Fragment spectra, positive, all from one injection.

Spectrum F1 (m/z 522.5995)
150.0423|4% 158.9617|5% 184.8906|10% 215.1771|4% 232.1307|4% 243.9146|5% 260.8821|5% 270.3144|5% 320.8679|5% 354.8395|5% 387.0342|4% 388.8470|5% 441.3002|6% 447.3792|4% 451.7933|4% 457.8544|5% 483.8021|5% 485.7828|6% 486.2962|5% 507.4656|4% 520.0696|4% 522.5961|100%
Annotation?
Ion formula probably C36H76N+. This scan alone may not settle the call. Eluted at 61 s.

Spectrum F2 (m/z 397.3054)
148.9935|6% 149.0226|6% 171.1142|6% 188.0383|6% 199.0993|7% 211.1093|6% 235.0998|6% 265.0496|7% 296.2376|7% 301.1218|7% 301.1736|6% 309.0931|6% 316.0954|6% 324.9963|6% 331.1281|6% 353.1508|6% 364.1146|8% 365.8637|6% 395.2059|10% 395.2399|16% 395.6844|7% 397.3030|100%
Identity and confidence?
Ion formula probably C20H42N2NaO4+. Another ion of the same compound would help confirm this. Eluted at 188 s.

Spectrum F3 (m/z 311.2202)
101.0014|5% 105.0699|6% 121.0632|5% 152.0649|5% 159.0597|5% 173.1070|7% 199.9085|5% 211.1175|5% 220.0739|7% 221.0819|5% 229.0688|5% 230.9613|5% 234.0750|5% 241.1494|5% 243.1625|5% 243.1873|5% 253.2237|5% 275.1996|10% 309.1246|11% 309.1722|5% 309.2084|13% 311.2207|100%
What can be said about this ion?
Ion formula probably C18H31O4+. This scan alone may not settle the call. Eluted at 216 s.

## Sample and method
Species: Cyanobacteria
Mass spectrometer: maXis
Study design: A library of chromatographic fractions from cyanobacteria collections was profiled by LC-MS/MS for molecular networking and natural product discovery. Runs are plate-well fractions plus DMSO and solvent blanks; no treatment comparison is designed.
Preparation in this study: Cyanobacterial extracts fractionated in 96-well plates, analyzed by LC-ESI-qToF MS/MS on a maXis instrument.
Sample: method: LC-ESI-qToF MS/MS, maXis
Project: Cyanobacteria
Repository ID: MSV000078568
